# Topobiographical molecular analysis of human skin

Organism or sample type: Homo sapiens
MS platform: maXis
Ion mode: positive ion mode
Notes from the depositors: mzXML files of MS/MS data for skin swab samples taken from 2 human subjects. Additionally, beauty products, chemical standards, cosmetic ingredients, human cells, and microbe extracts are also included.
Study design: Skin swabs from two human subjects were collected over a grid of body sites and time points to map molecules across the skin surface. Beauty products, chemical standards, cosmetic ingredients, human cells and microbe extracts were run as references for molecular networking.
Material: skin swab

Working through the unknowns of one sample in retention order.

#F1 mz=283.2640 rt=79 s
91.053 <23> "C7H7+"
103.075 <100> "C5H11O2+"
109.098 <34>
111.083 <23>
111.118 <23> "C8H15+"
115.077 <23>
117.090 <43> "C6H13O2+"
125.094 <44> "C8H13O+"
125.133 <22> "C9H17+"
129.089 <25> "C7H13O2+"
131.107 <41> "C7H15O2+"
135.119 <41>
137.135 <24>
139.110 <61> "C9H15O+"
145.124 <58>
148.119 <25>
149.132 <65> "C11H17+"
181.160 <39> "C12H21O+"
187.170 <29> "C11H23O2+ (C7H12 lost)"
195.165 <24>
201.177 <23>
205.186 <24>
219.196 <34>
229.218 <24>
243.228 <77> "C15H31O2+ (C3H4 lost)"
247.240 <57> "C18H31+ (2 H2O lost)"
249.252 <27>
265.245 <24>
Assignment: Tentative composition C18H35O2+.

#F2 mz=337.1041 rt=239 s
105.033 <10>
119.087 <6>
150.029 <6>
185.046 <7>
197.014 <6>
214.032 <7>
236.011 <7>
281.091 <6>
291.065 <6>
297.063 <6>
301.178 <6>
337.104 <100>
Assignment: Tentative composition C18H18NaO5+. This ion alone may not settle the call.

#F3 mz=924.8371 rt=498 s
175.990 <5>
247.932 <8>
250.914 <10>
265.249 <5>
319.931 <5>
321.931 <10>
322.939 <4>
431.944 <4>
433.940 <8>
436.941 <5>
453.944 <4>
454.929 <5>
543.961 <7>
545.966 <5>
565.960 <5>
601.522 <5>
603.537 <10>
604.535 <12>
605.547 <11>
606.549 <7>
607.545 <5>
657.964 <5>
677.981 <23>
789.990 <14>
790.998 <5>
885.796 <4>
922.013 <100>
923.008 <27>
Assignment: Tentative composition C60H110NO5+. Much of the strong signal is not assigned to this ion.

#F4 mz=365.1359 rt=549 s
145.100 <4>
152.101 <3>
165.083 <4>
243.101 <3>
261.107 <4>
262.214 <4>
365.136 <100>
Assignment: Tentative composition C20H22NaO5+. This scan alone may not settle the call.

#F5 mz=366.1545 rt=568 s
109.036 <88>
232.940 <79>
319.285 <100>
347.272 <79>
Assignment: Tentative composition C16H25NNaO7+. This ion alone may not settle the call.

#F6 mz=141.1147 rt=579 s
98.074 <7>
112.086 <48> "C5H10N3+ (CH3N lost)"
113.085 <9>
115.966 <9>
141.112 <100> "precursor"
Assignment: Tentative composition C6H13N4+. This scan alone may not settle the call.
Possible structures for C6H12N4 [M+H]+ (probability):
- 0.17 Methenamine, C1N2CN3CN1CN(C2)C3
- 0.09 1,3,5,7-tetrazatricyclo[5.1.1.13,5]decane, C1N2CN1CN1CN(C1)C2
- 0.03 1,3,5-triazatricyclo[3.3.1.03,7]nonan-7-amine, NC12CN3CN(CN1C3)C2
- 0.71 something else

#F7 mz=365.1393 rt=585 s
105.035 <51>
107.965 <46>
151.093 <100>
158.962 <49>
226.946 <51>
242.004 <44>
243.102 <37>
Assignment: Tentative composition C20H22NaO5+. This ion alone may not settle the call.

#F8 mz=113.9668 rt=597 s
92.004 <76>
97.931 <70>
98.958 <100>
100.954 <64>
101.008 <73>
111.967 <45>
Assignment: Likely inorganic or metal-containing ion.

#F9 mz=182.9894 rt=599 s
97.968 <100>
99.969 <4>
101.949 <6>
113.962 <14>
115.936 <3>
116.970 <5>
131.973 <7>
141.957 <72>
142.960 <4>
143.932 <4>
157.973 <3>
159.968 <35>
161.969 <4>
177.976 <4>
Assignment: Likely inorganic or metal-containing ion.
